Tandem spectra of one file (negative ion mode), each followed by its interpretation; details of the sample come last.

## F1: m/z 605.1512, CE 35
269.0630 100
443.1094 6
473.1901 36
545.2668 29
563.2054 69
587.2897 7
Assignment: Tentative composition C28H29O15-. This scan alone may not settle the call. Much of the strong signal is not assigned to this ion. Elutes at 5755 s.

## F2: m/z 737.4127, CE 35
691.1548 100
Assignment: Tentative composition C39H61O13-. This ion alone may not settle the call. Much of the strong signal is not assigned to this ion. Elutes at 5736 s.

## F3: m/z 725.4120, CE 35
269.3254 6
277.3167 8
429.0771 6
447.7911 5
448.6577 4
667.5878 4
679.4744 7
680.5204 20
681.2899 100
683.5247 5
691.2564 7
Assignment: Tentative composition C38H61O13-. This scan alone may not settle the call. Much of the strong signal is not assigned to this ion. Elutes at 5736 s.

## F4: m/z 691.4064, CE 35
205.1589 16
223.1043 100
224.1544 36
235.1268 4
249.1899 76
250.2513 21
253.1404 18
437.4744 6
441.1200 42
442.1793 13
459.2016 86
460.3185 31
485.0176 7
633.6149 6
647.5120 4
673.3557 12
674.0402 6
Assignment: Tentative composition C38H59O11-. This scan alone may not settle the call. Much of the strong signal is not assigned to this ion. Elutes at 5749 s.

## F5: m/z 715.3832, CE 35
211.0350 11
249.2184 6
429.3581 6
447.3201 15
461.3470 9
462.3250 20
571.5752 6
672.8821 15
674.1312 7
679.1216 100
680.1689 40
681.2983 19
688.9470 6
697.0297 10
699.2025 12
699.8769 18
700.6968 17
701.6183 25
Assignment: Tentative composition C37H60ClO11-. This ion alone may not settle the call. Much of the strong signal is not assigned to this ion. Elutes at 5734 s.

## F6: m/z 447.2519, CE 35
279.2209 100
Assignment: Tentative composition C22H40O7P-. This scan alone may not settle the call. Much of the strong signal is not assigned to this ion. Elutes at 5763 s.

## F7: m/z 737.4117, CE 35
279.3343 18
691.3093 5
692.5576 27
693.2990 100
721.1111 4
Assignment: Tentative composition C39H61O13-. This ion alone may not settle the call. Much of the strong signal is not assigned to this ion. Elutes at 5751 s.

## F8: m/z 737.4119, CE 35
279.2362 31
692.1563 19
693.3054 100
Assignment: Tentative composition C39H61O13-. This ion alone may not settle the call. Much of the strong signal is not assigned to this ion. Elutes at 5746 s.

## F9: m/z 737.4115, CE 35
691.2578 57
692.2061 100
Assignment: Tentative composition C39H61O13-. This ion alone may not settle the call. Much of the strong signal is not assigned to this ion. Elutes at 5742 s.

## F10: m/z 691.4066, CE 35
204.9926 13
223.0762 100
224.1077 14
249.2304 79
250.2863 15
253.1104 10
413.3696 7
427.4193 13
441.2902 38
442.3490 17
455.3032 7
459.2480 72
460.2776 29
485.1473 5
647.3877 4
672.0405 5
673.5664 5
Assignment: Tentative composition C38H59O11-. This scan alone may not settle the call. Much of the strong signal is not assigned to this ion. Elutes at 5752 s.

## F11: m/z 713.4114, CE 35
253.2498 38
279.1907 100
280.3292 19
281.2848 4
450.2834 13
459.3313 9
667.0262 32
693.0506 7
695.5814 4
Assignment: Tentative composition C37H61O13-. This scan alone may not settle the call. Much of the strong signal is not assigned to this ion. Elutes at 5764 s.

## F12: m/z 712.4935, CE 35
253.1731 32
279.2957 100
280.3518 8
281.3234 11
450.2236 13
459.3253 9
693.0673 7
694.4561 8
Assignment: Tentative composition C39H71NO8P-. This ion alone may not settle the call. Elutes at 5739 s.

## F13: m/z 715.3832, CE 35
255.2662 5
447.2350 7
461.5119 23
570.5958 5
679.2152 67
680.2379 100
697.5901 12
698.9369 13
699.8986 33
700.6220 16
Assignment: Tentative composition C37H60ClO11-. This ion alone may not settle the call. Much of the strong signal is not assigned to this ion. Elutes at 5733 s.

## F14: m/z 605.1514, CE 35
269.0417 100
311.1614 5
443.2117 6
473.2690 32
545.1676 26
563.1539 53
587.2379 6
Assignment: C28H29O15-; most likely C28H30O15 as [M-H]-. No structure assigned. Elutes at 5746 s.

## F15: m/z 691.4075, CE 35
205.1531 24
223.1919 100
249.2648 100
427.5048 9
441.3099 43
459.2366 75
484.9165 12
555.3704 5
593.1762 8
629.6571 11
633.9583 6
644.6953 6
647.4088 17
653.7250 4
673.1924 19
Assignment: Tentative composition C38H59O11-. This scan alone may not settle the call. Much of the strong signal is not assigned to this ion. Elutes at 5740 s.

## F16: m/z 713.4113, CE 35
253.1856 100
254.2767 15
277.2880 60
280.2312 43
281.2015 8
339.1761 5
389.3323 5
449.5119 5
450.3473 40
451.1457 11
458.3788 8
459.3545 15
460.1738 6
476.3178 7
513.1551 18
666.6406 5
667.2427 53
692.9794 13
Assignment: Tentative composition C37H61O13-. This scan alone may not settle the call. Much of the strong signal is not assigned to this ion. Elutes at 5761 s.

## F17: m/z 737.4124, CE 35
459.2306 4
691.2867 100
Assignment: Tentative composition C39H61O13-. This ion alone may not settle the call. Much of the strong signal is not assigned to this ion. Elutes at 5739 s.

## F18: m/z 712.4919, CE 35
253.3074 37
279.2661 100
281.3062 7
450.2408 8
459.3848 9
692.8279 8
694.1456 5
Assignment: Tentative composition C39H71NO8P-. This ion alone may not settle the call. Much of the strong signal is not assigned to this ion. Elutes at 5743 s.

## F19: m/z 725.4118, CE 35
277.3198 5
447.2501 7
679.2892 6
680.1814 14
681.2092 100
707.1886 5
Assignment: Tentative composition C38H61O13-. Much of the strong signal is not assigned to this ion. Elutes at 5733 s.

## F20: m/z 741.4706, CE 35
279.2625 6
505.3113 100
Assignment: Tentative composition C40H70O10P-. Elutes at 5766 s.

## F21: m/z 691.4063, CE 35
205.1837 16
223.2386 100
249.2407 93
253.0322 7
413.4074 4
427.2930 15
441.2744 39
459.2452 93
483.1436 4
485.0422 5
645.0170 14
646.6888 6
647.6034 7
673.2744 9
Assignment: Tentative composition C38H59O11-. This scan alone may not settle the call. Much of the strong signal is not assigned to this ion. Elutes at 5742 s.

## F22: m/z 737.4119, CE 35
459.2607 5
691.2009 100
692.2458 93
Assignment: Tentative composition C39H61O13-. This ion alone may not settle the call. Much of the strong signal is not assigned to this ion. Elutes at 5745 s.

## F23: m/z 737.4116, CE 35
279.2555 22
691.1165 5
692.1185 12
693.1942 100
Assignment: Tentative composition C39H61O13-. This ion alone may not settle the call. Much of the strong signal is not assigned to this ion. Elutes at 5748 s.

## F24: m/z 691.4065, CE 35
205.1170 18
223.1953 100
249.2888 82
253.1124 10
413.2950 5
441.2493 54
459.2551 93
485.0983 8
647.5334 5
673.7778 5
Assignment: Tentative composition C38H59O11-. This scan alone may not settle the call. Much of the strong signal is not assigned to this ion. Elutes at 5746 s.

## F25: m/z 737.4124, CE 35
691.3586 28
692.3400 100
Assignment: Tentative composition C39H61O13-. This ion alone may not settle the call. Elutes at 5739 s.

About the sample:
Listed for the study as a whole: Petroselinum crispum, blank sample
Acquired on: LTQ-FT (Thermo Fisher Scientific)
This injection: tissue: shoot; treatment: greenhouse grown, 34S labeled; cultivar: Paramount
Dataset: LC-MS analysis of parsley
